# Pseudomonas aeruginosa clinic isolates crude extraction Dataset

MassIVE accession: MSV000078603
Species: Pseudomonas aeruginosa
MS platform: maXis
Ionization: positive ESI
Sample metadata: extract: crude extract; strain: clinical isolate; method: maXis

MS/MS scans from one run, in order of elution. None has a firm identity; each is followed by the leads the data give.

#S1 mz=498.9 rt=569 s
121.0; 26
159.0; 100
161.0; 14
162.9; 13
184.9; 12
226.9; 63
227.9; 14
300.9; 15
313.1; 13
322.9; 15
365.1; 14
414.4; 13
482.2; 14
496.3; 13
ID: Likely inorganic or metal-containing ion. Confidence 0.65.

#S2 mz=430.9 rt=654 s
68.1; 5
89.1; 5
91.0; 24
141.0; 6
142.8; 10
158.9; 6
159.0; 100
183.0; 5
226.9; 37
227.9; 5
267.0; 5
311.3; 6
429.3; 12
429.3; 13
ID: Likely inorganic or metal-containing ion. Confidence 0.80.

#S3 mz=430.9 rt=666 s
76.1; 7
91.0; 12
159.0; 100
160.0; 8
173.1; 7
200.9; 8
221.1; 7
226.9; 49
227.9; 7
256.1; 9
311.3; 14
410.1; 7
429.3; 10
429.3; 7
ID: Likely inorganic or metal-containing ion. A better scan would help confirm this. Confidence 0.75.

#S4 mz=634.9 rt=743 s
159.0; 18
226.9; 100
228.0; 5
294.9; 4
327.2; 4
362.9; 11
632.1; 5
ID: Likely inorganic or metal-containing ion. Confidence 0.80.

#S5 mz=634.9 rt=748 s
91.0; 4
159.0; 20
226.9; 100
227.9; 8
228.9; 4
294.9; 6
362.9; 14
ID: Likely inorganic or metal-containing ion. Confidence 0.80.

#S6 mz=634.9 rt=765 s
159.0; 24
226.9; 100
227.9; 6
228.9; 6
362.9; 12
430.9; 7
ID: Likely inorganic or metal-containing ion. Confidence 0.80.
